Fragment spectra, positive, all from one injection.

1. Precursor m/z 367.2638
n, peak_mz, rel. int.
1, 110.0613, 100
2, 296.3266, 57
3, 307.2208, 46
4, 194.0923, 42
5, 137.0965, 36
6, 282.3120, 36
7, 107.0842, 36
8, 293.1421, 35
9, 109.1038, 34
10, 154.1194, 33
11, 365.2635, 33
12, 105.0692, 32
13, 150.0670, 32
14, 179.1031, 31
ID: Ion formula probably C23H36NaO2+. This ion alone may not settle the call. Much of the strong signal is not assigned to this ion. Eluted at 538 s.

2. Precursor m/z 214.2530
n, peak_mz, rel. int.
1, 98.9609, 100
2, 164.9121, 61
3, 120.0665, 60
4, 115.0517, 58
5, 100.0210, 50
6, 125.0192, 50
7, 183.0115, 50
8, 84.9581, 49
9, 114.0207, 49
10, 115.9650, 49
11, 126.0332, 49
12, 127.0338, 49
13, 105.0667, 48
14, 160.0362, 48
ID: Ion formula probably C14H32N+. Much of the strong signal is not assigned to this ion. Eluted at 346 s.

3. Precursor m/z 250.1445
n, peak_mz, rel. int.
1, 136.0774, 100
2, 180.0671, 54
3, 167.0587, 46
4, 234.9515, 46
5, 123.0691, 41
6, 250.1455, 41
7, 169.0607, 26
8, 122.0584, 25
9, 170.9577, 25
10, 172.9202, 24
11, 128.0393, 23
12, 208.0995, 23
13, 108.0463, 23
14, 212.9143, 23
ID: Ion formula probably C14H20NO3+. Much of the strong signal is not assigned to this ion. Eluted at 247 s.

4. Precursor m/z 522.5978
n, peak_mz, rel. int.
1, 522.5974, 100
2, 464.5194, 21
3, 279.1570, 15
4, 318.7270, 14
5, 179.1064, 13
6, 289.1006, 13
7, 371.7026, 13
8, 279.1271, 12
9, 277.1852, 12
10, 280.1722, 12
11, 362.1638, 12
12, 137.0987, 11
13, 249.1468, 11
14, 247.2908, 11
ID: Ion formula probably C36H76N+. Much of the strong signal is not assigned to this ion. Eluted at 537 s.

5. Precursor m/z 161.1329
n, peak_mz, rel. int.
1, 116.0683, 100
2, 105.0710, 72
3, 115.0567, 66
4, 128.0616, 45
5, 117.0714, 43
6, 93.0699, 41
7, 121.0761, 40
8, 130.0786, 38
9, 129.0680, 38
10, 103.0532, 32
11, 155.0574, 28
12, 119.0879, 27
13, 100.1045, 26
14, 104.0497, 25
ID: Ion formula probably C12H17+. Much of the strong signal is not assigned to this ion. Eluted at 393 s.

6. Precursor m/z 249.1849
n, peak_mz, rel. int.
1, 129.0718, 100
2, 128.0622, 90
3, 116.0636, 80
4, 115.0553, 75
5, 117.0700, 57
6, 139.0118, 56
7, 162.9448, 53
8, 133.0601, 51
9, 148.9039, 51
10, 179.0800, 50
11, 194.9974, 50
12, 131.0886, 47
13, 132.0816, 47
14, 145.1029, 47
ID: Ion formula probably C16H25O2+. Much of the strong signal is not assigned to this ion. Eluted at 393 s.

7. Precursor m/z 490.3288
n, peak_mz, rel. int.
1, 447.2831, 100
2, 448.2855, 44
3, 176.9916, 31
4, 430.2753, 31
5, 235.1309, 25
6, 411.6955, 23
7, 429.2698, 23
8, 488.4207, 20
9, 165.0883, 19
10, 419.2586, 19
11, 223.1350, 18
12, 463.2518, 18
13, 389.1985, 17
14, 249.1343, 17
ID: Ion formula probably C23H50NNaO6P+. This ion alone may not settle the call. Eluted at 432 s.

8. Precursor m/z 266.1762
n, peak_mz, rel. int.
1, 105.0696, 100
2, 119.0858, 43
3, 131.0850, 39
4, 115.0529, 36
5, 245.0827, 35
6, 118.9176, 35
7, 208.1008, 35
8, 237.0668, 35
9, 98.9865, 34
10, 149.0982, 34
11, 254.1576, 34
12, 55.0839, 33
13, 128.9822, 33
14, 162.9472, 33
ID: Ion formula probably C15H24NO3+. Much of the strong signal is not assigned to this ion. Eluted at 418 s.

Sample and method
Organisms in the study include: Acropora, Porites
MS platform: maXis
Study design: Coral holobionts on remote reef islands were sampled along transects across the interface with competing algae or other corals. Samples A to E run from coral, through the interaction zone, into the competitor. The study tests how self versus non-self interactions change the coral metabolome.
Sample: extract: 70% methanol; setting: Malden island; material: coral or algae tissue disc; transect sample: A; method: maXis qTOF positive mode
Project: Southern Line Islands Coral Interactions metabolome
Repository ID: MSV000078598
